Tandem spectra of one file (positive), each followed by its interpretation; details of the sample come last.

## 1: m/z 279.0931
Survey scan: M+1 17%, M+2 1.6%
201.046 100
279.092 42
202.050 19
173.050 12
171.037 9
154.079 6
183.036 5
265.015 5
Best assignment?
[M+H]+ of C18H15OP; best candidate, uncertain: Triphenylphosphine oxide, O=P(c1ccccc1)(c1ccccc1)c1ccccc1. This scan alone may not settle the call. Retention 11.3 min. Energy setting: 15.
Fragment ions: 279.092 C18H16OP+ precursor; 201.046 C12H10OP+
Ranked candidates for C18H15OP [M+H]+: Triphenylphosphine oxide, O=P(c1ccccc1)(c1ccccc1)c1ccccc1, p=60%; none of these, p=40%

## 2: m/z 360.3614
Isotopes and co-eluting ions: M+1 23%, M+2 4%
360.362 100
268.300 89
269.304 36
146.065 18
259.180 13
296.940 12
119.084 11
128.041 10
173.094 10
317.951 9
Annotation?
[M]+ of C25H46N; a weak lead is Cetalkonium, CCCCCCCCCCCCCCCC[N+](C)(C)Cc1ccccc1 or something close to it. Retention 12.2 min. Energy setting: 15.

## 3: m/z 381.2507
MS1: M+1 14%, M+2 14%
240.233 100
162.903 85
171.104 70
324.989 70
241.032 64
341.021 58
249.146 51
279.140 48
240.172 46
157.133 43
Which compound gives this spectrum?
Neutral losses: C2H8NO4P to 240.233. Retention 12.2 min. Energy setting: 15.

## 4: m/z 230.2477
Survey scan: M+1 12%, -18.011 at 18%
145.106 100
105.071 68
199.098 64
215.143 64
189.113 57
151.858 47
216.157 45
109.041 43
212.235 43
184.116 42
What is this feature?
Ion formula probably C14H32NO+. Some main peaks are unassigned, so the spectrum may be mixed. Retention 12.8 min. Energy setting: 15.

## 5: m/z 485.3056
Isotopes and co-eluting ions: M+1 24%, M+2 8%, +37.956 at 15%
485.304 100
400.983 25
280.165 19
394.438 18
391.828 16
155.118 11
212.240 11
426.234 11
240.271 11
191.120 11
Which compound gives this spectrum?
Neutral losses: C3H9N to 426.234. Fragments with one fitting formula: 155.118 C8H15N2O+. Retention 13.2 min. Energy setting: 15.

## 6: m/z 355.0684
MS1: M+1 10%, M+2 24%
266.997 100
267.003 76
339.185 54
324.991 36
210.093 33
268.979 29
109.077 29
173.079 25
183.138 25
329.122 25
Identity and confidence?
Fragments with one fitting formula: 109.077 C6H9N2+. Retention 13.2 min. Energy setting: 15.

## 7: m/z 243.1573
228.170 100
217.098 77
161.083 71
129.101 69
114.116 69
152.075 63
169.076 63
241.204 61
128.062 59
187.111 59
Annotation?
Reads as multiply charged ion. Another ion of the same compound would help confirm this. Retention 13.4 min. Energy setting: 15.

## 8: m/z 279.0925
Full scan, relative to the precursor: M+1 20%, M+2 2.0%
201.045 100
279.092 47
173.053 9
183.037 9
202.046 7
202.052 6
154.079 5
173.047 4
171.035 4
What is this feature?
Ion formula probably C18H16OP+. The call may need more than this one scan. Retention 13.5 min. Energy setting: 15.

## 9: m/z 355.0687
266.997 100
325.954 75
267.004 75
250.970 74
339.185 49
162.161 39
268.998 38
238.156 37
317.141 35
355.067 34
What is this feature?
Unknown. Retention 14.1 min. Energy setting: 15.

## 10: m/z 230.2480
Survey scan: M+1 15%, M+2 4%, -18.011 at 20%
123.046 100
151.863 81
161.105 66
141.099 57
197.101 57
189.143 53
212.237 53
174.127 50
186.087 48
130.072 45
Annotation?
Neutral losses: H2O to 212.237. Retention 14.2 min. Energy setting: 15.

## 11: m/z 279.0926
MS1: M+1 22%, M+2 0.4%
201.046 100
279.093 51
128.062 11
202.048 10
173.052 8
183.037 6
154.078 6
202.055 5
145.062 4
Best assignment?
[M+H]+ of C18H15OP; best candidate, uncertain: Triphenylphosphine oxide, O=P(c1ccccc1)(c1ccccc1)c1ccccc1. Retention 14.5 min. Energy setting: 15.
Fragment ions: 279.093 C18H16OP+ precursor; 201.046 C12H10OP+
Ranked candidates for C18H15OP [M+H]+: Triphenylphosphine oxide, O=P(c1ccccc1)(c1ccccc1)c1ccccc1, p=69%; none of these, p=31%

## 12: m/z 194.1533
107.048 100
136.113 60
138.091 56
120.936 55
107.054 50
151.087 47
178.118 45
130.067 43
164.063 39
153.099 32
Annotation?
Ion formula probably C12H20NO+. Some main peaks are unassigned, so the spectrum may be mixed. The spectrum may be mixed. Retention 14.6 min. Energy setting: 15.

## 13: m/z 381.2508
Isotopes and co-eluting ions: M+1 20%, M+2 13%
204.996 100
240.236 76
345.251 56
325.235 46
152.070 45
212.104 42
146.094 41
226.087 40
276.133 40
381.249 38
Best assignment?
Fragments with one fitting formula: 152.070 C8H10NO2+. Retention 14.9 min. Energy setting: 15.

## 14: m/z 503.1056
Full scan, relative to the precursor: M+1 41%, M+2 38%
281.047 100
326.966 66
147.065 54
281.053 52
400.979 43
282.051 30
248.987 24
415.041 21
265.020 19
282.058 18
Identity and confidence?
Fragments with one fitting formula: 147.065 C6H11O4+. Retention 15.5 min. Energy setting: 15.

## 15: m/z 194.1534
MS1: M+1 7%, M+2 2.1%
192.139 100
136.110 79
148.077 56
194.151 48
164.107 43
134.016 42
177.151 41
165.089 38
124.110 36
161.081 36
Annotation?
Ion formula probably C12H20NO+. This scan alone may not settle the call. Some main peaks are unassigned, so the spectrum may be mixed. Retention 16.6 min. Energy setting: 15.

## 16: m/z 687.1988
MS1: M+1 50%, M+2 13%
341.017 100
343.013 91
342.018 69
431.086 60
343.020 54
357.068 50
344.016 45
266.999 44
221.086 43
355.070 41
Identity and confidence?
Unknown. Retention 18.9 min. Energy setting: 15.

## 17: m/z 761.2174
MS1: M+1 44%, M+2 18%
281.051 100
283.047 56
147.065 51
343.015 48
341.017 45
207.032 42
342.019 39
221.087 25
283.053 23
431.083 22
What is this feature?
Fragments with one fitting formula: 147.065 C6H11O4+. Retention 19.1 min. Energy setting: 15.

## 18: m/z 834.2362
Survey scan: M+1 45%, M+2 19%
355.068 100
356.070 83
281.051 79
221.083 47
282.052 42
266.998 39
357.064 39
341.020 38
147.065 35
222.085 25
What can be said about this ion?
Fragments with one fitting formula: 147.065 C6H11O4+. Retention 19.3 min. Energy setting: 15.

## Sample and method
Acquired on: Waters SYNAPT G2-S
